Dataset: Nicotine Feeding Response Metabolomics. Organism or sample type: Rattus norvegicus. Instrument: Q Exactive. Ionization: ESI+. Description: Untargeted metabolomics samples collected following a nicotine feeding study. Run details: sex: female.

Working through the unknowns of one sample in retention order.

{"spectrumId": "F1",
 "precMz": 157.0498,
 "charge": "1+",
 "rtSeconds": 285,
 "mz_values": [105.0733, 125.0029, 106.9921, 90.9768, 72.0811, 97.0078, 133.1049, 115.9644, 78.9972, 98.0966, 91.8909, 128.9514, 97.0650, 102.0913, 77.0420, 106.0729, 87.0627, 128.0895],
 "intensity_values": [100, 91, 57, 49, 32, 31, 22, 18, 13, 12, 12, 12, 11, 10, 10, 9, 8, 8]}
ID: Ion formula probably C7H9O4+. This spectrum alone may not be enough to confirm it. Some main peaks are unassigned, so the spectrum may be mixed.

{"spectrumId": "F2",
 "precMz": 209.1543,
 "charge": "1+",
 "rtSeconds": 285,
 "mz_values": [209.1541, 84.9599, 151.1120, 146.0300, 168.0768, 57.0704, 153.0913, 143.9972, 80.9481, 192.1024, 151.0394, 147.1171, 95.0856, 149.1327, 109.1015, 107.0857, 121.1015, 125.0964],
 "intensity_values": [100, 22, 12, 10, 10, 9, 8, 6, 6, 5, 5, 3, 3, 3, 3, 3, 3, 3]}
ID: Mass differences fit C4H8 to 153.0913, C2H4O2 to 149.1327. The ion is C13H21O2+. A better scan would help confirm this.

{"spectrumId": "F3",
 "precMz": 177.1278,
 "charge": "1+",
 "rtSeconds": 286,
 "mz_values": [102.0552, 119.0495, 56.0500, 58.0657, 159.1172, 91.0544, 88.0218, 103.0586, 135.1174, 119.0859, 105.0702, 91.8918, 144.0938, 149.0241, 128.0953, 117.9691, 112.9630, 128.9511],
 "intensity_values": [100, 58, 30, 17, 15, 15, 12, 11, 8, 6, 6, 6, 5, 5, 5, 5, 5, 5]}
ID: Mass differences fit H2O to 159.1172. Ion formula probably C12H17O+. Some main peaks are unassigned, so the spectrum may be mixed.

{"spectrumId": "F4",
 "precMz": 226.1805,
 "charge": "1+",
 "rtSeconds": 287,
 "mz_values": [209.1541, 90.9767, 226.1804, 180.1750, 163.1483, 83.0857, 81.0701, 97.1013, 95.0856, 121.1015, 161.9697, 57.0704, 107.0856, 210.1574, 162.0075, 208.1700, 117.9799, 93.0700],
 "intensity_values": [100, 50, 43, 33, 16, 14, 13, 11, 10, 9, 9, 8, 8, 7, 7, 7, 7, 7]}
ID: Mass differences fit NH3 to 209.1541, CH2O2 to 180.1750. Ion formula probably C13H24NO2+.

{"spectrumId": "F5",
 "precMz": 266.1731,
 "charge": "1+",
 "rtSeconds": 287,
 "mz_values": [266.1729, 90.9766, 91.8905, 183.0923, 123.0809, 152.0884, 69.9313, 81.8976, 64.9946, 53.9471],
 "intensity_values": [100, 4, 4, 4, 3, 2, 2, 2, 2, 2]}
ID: The ion is C13H25NNaO3+. This ion alone may not settle the call.

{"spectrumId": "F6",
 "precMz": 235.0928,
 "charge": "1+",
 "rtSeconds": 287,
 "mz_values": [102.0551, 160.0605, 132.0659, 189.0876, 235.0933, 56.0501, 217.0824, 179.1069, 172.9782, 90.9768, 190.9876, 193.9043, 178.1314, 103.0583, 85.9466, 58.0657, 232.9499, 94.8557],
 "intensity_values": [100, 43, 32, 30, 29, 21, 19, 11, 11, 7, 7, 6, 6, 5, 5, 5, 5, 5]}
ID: Mass differences fit H2O to 217.0824, CH2O2 to 189.0876, C2H5NO2 to 160.0605. [M+H]+ of C8H14N2O6; best candidate, uncertain: Ethylenediaminetriacetic acid, O=C(O)CNCCN(CC(=O)O)CC(=O)O. Class: Carboxylic acids and derivatives.
Ranked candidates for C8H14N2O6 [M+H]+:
  68% Ethylenediaminetriacetic acid, O=C(O)CNCCN(CC(=O)O)CC(=O)O
  32% not listed

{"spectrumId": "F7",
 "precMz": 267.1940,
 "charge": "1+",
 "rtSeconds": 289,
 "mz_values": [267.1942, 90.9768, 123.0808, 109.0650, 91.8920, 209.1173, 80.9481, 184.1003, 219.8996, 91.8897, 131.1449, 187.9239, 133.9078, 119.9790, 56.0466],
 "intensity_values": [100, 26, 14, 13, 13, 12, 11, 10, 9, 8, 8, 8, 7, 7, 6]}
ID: By mass alone: 123.0808 C8H11O+, 109.0650 C7H9O+. Formula: undetermined. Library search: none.

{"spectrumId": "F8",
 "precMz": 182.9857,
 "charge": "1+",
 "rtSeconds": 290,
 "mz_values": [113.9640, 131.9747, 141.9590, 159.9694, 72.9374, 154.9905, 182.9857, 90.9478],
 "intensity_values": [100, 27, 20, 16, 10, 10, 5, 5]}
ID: Likely inorganic or metal-containing ion.

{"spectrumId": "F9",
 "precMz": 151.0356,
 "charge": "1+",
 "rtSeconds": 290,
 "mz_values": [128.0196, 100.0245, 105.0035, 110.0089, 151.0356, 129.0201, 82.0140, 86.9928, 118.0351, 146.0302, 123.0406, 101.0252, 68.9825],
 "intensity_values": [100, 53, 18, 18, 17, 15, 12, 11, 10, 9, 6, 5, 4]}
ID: Probably not a sample metabolite as such: magnesium adduct ion, MgC5H7N2O2+.

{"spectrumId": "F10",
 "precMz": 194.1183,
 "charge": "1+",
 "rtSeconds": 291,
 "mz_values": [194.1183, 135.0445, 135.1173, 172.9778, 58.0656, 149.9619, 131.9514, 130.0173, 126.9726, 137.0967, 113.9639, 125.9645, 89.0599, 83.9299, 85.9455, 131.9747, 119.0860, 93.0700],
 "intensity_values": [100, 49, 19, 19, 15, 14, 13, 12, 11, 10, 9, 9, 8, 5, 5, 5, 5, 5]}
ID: Mass differences fit C3H9N to 135.0445. Likely formula C11H15NO2 ([M+H]+, ion C11H16NO2+). A better scan would help confirm this.

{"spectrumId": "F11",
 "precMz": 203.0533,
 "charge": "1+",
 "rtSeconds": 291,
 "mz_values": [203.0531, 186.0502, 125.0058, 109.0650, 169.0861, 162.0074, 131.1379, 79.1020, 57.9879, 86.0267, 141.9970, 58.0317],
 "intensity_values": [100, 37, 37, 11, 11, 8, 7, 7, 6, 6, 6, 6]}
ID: Mass differences fit C6H6 to 125.0058. [M+H]+ of C12H10OS; best candidate, uncertain: Diphenylsulfoxide, [O-][S+](c1ccccc1)c1ccccc1.
Ranked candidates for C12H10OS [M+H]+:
  66% Diphenylsulfoxide, [O-][S+](c1ccccc1)c1ccccc1
  34% not listed

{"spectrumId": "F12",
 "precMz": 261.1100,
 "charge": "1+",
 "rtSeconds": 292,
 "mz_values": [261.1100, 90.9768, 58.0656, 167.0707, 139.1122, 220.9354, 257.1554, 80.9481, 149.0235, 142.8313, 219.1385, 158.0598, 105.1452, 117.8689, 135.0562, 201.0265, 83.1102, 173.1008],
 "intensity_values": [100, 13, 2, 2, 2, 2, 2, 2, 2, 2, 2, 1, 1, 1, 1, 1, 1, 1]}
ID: Ion formula probably C13H18NaO4+. This ion alone may not settle the call.

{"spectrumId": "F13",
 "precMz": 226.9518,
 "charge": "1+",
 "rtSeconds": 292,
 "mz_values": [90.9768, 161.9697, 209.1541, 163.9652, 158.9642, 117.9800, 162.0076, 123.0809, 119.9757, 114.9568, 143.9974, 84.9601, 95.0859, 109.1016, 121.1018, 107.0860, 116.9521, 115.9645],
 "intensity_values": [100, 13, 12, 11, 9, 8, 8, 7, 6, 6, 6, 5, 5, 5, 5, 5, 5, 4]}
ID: Likely inorganic or metal-containing ion.

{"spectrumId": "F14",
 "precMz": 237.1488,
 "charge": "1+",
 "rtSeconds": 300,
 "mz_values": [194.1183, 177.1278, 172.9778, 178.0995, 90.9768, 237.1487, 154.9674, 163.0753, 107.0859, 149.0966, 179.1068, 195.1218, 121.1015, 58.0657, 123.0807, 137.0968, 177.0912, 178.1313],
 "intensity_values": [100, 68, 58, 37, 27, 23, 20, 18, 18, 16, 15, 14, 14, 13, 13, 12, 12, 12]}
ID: Mass differences fit C2H4O2 to 177.1278. The ion is C14H21O3+.

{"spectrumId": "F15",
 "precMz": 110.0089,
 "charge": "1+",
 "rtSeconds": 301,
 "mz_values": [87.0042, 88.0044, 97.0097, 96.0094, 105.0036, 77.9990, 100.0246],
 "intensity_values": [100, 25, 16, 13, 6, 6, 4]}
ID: Probably not a sample metabolite as such: magnesium adduct ion, MgC3H4NO2+.
